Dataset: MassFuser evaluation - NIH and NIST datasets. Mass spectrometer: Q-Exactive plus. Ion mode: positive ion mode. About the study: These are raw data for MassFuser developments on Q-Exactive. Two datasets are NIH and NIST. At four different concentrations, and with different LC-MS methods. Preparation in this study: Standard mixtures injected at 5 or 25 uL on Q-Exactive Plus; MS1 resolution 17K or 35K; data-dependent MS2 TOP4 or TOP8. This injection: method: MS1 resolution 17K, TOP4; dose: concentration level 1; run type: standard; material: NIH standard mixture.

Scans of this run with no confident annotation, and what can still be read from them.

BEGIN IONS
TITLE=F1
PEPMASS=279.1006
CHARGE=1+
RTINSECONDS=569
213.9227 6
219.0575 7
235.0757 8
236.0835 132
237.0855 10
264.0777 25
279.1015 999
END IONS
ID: Ranked ion formulas (unconfirmed): C13H16ClN4O+, score 0.76; C18H15O3+, score 0.12. If right, neutral C13H15ClN4O, [M+H]+.

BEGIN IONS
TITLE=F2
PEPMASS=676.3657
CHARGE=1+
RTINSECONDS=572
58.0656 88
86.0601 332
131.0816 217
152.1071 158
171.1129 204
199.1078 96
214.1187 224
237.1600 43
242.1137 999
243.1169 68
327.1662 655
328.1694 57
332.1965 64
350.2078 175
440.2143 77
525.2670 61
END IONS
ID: Small ions: 152.1071 C9H14NO+, 131.0816 C5H11N2O2+, 86.0601 C4H8NO+, 58.0656 C3H8N+.

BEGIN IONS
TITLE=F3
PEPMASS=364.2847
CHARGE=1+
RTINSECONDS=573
189.1276 159 C13H17O+
205.1592 50 C14H21O+
259.2057 117 C18H27O+
273.2212 273 C19H29O+ loss of C3H9NO2
274.2249 44
301.2158 999 C20H29O2+ loss of C2H9NO
302.2194 182
319.2267 252 C20H31O3+ loss of C2H7N
320.2301 42
END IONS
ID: C22H38NO3+; most likely C22H34O3 as [M+NH4]+. No structure assigned. (p = 0.84)

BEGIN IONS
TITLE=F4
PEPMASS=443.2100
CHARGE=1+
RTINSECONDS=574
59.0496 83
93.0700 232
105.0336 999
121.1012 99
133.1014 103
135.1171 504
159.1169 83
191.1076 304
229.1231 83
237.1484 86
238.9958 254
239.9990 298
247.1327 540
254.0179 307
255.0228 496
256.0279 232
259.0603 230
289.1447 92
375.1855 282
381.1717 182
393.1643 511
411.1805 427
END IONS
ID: Small ions: 159.1169 C12H15+, 135.1171 C10H15+, 133.1014 C10H13+, 121.1012 C9H13+, 93.0700 C7H9+, 59.0496 C3H7O+.

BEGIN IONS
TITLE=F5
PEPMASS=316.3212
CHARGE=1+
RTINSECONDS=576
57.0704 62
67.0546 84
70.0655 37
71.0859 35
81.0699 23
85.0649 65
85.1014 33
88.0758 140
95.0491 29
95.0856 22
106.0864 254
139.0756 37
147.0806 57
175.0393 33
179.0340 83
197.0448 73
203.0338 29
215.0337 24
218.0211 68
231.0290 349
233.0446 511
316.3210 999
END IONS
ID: The ion is C19H42NO2+. A better scan would help confirm this.

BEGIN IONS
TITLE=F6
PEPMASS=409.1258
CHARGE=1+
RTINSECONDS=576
224.0082 82
225.0161 132 C11H6NaO4+
309.0728 999 C16H14NaO5+
310.0760 91
409.1262 225 C21H22NaO7+ precursor
END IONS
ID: Likely CC=C(C)C(=O)OC(COc1c2occc2cc2ccc(=O)oc12)C(C)(C)O or a close isomer (C21H22O7, [M+Na]+). Class: Coumarins and derivatives. (p = 0.82).
Possible structures for C21H22O7 [M+Na]+ (probability): CC=C(C)C(=O)OC(COc1c2occc2cc2ccc(=O)oc12)C(C)(C)O 0.14 | CC=C(C)C(=O)OC(C)(C)C(O)COc1c2occc2cc2ccc(=O)oc12 0.06 | something else 0.80

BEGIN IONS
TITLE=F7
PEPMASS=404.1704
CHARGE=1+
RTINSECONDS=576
67.0546 118 C5H7+
85.0650 149 C5H9O+
199.0757 44 C13H11O2+
201.0183 136
203.0340 999 C11H7O4+
204.0375 70
227.0707 77 C14H11O3+
231.0291 51 C12H7O5+
232.0325 72
233.0341 92
241.0857 63 C15H13O3+
269.0807 379 C16H13O4+
270.0839 42
287.0911 167 C16H15O5+
END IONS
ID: Tentatively CC=C(C)C(=O)OC(COc1c2occc2cc2ccc(=O)oc12)C(C)(C)O or a related isomer (C21H22O7, [M+NH4]+). Class: Coumarins and derivatives. (p = 0.60)

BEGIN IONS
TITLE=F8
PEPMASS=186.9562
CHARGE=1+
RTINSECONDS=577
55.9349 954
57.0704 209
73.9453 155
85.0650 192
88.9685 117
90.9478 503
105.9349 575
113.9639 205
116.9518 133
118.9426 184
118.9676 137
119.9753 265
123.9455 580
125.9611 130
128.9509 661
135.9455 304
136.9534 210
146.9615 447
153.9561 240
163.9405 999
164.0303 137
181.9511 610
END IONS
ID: Reads as inorganic or metal-containing ion. (p = 0.80)

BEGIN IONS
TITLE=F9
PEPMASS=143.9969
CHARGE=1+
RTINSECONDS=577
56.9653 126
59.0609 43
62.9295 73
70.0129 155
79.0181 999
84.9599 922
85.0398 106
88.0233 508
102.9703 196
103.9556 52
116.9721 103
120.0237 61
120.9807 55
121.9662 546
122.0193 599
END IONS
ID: Small ions: 79.0181 C5H3O+.

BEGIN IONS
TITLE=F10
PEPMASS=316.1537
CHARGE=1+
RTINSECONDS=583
69.0703 175 C5H9+
87.0442 149 C4H7O2+
88.0759 87 C4H10NO+
95.0859 50 C7H11+
106.0865 242 C4H12NO2+
111.0445 76 C6H7O2+
115.0390 797 C5H7O3+
116.0428 65
125.0236 87 C6H5O3+
149.0608 50 C9H9O2+
153.0549 92 C8H9O3+
197.0597 61 C13H9O2+
203.0341 999 C11H7O4+
209.1905 48
225.0545 59
248.9008 69
255.1351 46
265.1795 509
266.1840 218
END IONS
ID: Ion formula probably C18H22NO4+. A better scan would help confirm this. (p = 0.73)

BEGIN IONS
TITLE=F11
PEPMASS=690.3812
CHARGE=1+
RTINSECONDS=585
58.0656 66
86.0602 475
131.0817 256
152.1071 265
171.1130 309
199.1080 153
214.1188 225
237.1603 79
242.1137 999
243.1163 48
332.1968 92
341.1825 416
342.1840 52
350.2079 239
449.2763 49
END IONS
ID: Small ions: 171.1130 C8H15N2O2+, 152.1071 C9H14NO+, 131.0817 C5H11N2O2+, 86.0602 C4H8NO+, 58.0656 C3H8N+.

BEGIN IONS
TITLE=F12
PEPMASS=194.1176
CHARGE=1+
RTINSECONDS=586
58.0656 136 C3H8N+
58.9610 20
95.0491 127 C6H7O+ loss of C5H9NO
107.0491 23 C7H7O+ loss of C4H9NO
135.0441 504 C8H7O2+ loss of C3H9N
149.0598 41 C9H9O2+ loss of C2H7N
167.0704 209
194.1177 999 C11H16NO2+ precursor
END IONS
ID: C11H16NO2+; most likely C11H15NO2 as [M+H]+. No structure assigned. (p = 0.72)

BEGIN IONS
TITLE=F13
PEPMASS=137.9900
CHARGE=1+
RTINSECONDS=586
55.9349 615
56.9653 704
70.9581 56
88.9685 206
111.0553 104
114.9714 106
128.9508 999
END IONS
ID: Reads as inorganic or metal-containing ion. (p = 0.80)

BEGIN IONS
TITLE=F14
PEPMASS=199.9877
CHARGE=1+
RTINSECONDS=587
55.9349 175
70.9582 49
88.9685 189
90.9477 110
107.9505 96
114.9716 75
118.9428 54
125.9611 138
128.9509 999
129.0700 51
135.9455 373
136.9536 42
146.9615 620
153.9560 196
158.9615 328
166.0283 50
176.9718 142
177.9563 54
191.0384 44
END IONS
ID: Reads as inorganic or metal-containing ion. (p = 0.80)

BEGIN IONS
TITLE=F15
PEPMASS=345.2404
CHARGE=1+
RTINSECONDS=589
105.0336 198 C7H5O+
106.0371 10
330.0731 14
345.2405 999 C20H34NaO3+ precursor
END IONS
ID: C20H34NaO3+; most likely C20H34O3 as [M+Na]+. No structure assigned. This ion alone may not settle the call. (p = 0.83)

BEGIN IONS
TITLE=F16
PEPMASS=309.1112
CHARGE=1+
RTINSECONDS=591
161.0599 319 C10H9O2+
175.0391 999 C10H7O3+
176.0424 50
309.1116 248 C19H17O4+ precursor
END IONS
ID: Ion formula probably C19H17O4+. (p = 0.65).
Possible structures for C19H16O4 [M+H]+ (probability): O-Methylpongamol, COC(=CC(=O)c1ccc2occc2c1OC)c1ccccc1 0.19 | COc1ccc(C=CC(=O)c2ccc3occc3c2OC)cc1 (in silico) 0.11 | something else 0.70

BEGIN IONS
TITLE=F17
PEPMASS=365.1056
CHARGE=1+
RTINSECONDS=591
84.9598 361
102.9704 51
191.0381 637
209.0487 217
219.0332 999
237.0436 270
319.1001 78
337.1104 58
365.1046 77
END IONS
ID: Ranked ion formulas (unconfirmed): C15H23N2NaO3PS+, score 0.15.

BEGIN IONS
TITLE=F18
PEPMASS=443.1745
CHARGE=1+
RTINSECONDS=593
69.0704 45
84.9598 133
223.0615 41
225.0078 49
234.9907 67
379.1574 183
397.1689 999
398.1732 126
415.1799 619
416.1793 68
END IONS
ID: Mass differences fit CO to 415.1799, CH2O2 to 397.1689, CH2O2 + H2O to 379.1574.

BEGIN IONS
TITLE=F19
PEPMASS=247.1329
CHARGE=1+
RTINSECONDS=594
124.0871 999
165.0911 81 C10H13O2+ loss of C5H6O
174.0676 41
184.0883 74
186.1040 160 C13H14O+•
187.0755 100 C12H11O2+ loss of C3H8O
188.0835 184 C12H12O2+•
189.0907 182 C12H13O2+ loss of C3H6O
200.0831 106 C13H12O2+•
202.0989 258 C13H14O2+•
203.1061 247 C13H15O2+ loss of C2H4O
215.1068 510 C14H15O2+ loss of CH4O
217.1225 578 C14H17O2+ loss of CH2O
237.9086 79
247.1333 305 C15H19O3+ precursor
END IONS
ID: The ion is C15H19O3+. (p = 0.97)

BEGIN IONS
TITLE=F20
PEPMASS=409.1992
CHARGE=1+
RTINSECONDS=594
69.0706 44 C5H9+
150.0293 50
161.0242 32 C9H5O3+
161.0612 30
167.0338 33 C8H7O4+
190.0597 28
203.0712 113 C12H11O3+
218.0559 120
221.0804 43 C12H13O4+
251.0703 539 C16H11O3+
267.0995 38
269.0814 217 C16H13O4+
271.0901 27
282.1227 121
295.1306 45
323.1271 50 C20H19O4+ loss of C5H10O
338.1509 108 C21H22O4+•
353.1365 47
391.1914 138 C25H27O4+ loss of H2O
392.8420 26
409.1994 999 C25H29O5+ precursor
END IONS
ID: Ion formula probably C25H29O5+. A better scan would help confirm this. (p = 0.60)

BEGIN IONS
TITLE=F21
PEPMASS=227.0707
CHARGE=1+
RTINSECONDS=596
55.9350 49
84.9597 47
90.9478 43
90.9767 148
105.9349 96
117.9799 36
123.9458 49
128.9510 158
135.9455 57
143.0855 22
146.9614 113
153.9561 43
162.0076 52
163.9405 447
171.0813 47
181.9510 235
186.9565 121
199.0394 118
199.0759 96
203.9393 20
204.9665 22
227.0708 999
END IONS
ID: Ion formula probably C14H11O3+. Much of the strong signal is not assigned to this ion.

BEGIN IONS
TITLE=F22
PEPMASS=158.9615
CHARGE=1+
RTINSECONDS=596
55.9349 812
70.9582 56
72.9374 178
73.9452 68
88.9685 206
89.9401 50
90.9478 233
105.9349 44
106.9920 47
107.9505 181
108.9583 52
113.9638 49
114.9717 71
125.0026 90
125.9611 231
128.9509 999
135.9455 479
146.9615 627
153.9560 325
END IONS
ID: Reads as inorganic or metal-containing ion. (p = 0.80)
